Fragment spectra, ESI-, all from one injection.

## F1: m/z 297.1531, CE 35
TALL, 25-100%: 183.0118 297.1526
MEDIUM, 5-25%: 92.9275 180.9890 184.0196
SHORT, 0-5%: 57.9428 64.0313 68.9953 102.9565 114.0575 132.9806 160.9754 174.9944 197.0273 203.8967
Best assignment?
Likely formula C16H26O3S ([M-H]-, ion C16H25O3S-). Class: Benzene and substituted derivatives. This scan alone may not settle the call. Elutes at 557 s.
Peaks: 297.1526 = C16H25O3S- (precursor) | 197.0273 = C9H9O3S- | 184.0196 = C8H8O3S-• | 183.0118 = C8H7O3S-

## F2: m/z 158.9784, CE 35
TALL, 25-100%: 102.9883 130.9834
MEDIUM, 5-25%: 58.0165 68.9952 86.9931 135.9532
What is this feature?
Likely magnesium adduct ion: MgC3H3O6-. Elutes at 557 s.

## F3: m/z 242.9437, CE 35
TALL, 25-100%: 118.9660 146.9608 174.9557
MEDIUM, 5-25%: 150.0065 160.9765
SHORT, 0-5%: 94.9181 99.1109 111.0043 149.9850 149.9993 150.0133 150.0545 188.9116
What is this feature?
Likely inorganic or metal-containing ion. This scan alone may not settle the call. Elutes at 558 s.

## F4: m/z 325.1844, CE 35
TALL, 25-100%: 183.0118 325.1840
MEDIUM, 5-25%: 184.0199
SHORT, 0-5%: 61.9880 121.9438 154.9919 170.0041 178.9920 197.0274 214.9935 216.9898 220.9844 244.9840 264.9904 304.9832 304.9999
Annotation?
[M-H]- of C18H30O3S; a weak lead is 4-dodecan-6-ylbenzenesulfonic acid, CCCCCCC(CCCCC)c1ccc(S(=O)(=O)O)cc1 or something close to it. Class: Benzene and substituted derivatives. This scan alone may not settle the call. Elutes at 558 s.
Possible structures for C18H30O3S [M-H]- (probability): 0.30 4-dodecan-3-ylbenzenesulfonic acid, CCCCCCCCCC(CC)c1ccc(S(=O)(=O)O)cc1 | 0.08 4-dodecan-2-ylbenzenesulfonic acid, CCCCCCCCCCC(C)c1ccc(S(=O)(=O)O)cc1 | 0.03 4-dodecan-6-ylbenzenesulfonic acid, CCCCCCC(CCCCC)c1ccc(S(=O)(=O)O)cc1 | 0.03 4-(4,6,8-trimethylnonan-3-yl)benzenesulfonic acid, CCC(c1ccc(S(=O)(=O)O)cc1)C(C)CC(C)CC(C)C | 0.56 other
Peaks: 325.1840 = C18H29O3S- (precursor) | 184.0199 = C8H8O3S-• | 183.0118 = C8H7O3S-

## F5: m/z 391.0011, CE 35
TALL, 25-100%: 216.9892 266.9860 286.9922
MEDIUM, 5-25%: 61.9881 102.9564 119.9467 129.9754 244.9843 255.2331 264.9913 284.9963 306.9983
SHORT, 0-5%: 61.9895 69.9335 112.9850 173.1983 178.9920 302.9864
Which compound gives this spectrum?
Likely inorganic or metal-containing ion. This scan alone may not settle the call. Elutes at 559 s.

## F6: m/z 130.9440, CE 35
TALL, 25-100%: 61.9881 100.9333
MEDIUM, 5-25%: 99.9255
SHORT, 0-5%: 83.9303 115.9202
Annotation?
Likely inorganic or metal-containing ion. Elutes at 559 s.

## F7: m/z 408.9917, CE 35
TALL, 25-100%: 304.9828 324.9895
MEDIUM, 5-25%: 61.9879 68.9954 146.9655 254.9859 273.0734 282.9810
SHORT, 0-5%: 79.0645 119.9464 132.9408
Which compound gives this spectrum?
Likely inorganic or metal-containing ion. Elutes at 559 s.

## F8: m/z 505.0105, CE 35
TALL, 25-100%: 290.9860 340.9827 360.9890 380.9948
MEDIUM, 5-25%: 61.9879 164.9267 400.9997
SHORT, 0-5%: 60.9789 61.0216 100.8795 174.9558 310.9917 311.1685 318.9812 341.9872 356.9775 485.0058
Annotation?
Likely inorganic or metal-containing ion. Elutes at 559 s.

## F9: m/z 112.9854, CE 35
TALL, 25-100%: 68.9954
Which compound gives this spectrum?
[M-H]- of C2HF3O2, probably Trifluoroacetic acid, O=C(O)C(F)(F)F. Class: Carboxylic acids and derivatives. Elutes at 560 s.
Possible structures for C2HF3O2 [M-H]- (probability): 0.81 Trifluoroacetic acid, O=C(O)C(F)(F)F | 0.19 other
Peaks: 68.9954 = CF3- (CO2 lost)

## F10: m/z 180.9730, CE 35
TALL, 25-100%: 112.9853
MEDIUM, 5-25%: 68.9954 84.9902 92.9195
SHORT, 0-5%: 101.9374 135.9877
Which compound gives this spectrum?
[M-H+HCOONa]- of C2HF3O2, probably Trifluoroacetic acid, O=C(O)C(F)(F)F. This ion alone may not settle the call. Elutes at 560 s.
Peaks: 112.9853 = C2F3O2- (CHNaO2 lost) | 84.9902 = CF3O- (C2HNaO3 lost) | 68.9954 = CF3-

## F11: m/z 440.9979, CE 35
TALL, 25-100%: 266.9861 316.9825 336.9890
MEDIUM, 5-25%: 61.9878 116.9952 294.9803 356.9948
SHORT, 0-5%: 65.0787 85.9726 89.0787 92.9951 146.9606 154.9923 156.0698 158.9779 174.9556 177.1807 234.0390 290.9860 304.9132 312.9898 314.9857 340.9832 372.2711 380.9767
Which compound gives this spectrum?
Likely inorganic or metal-containing ion. Elutes at 560 s.

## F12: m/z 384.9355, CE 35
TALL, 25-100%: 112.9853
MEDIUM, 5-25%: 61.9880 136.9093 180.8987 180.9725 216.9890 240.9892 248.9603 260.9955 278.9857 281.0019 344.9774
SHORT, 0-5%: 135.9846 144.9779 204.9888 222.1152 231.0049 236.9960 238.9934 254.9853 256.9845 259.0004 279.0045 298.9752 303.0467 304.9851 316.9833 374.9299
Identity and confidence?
Likely salt cluster ion: C6O6F9Na2-. The spectrum may be mixed. Elutes at 561 s.

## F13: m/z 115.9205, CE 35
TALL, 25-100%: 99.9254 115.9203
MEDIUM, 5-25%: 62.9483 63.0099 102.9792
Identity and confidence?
Likely inorganic or metal-containing ion. Elutes at 562 s.

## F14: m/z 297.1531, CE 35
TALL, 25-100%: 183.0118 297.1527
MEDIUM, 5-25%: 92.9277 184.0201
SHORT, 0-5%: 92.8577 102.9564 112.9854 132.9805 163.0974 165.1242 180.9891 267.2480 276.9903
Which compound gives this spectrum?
Tentative composition C16H25O3S-. This scan alone may not settle the call. Elutes at 562 s.
Possible structures for C16H26O3S [M-H]- (probability): 0.08 4-decan-3-ylbenzenesulfonic acid, CCCCCCCC(CC)c1ccc(S(=O)(=O)O)cc1 | 0.03 C10-LAS, CCCCCCC(CCC)c1ccc(S(=O)(=O)O)cc1 | 0.89 other
Peaks: 297.1527 = C16H25O3S- (precursor) | 184.0201 = C8H8O3S-• | 183.0118 = C8H7O3S-

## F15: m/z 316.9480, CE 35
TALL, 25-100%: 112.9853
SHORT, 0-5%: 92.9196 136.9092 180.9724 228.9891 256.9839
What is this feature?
Likely inorganic or metal-containing ion. Elutes at 562 s.

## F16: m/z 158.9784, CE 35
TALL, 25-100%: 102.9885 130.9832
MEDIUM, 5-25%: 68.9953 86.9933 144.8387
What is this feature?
Likely magnesium adduct ion: MgC3H3O6-. Elutes at 562 s.

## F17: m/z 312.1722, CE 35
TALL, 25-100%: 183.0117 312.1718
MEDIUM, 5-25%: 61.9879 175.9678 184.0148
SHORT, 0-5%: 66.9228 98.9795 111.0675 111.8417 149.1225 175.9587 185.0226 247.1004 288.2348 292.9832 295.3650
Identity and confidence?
Composition C17H27O3S-; not identified further. The selected precursor is its M+1 isotope peak. Elutes at 562 s.

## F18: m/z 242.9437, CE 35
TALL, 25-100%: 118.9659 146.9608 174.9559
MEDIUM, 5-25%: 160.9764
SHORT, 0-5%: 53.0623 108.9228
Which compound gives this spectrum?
Likely inorganic or metal-containing ion. This scan alone may not settle the call. Elutes at 563 s.

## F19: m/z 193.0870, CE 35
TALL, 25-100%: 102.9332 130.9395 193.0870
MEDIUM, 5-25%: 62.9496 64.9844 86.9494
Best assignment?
Tentative composition C11H13O3-. This scan alone may not settle the call. Much of the strong signal is not assigned to this ion. The spectrum may be mixed. Elutes at 563 s.

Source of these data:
Organism: Vibrio cholerae
Acquired on: Thermo Fusion Orbitrap
Sample: material: bacterial cells; method: rp neg; strain: N16961 background; sample source: Bacterial origin; factor: mutanat
Data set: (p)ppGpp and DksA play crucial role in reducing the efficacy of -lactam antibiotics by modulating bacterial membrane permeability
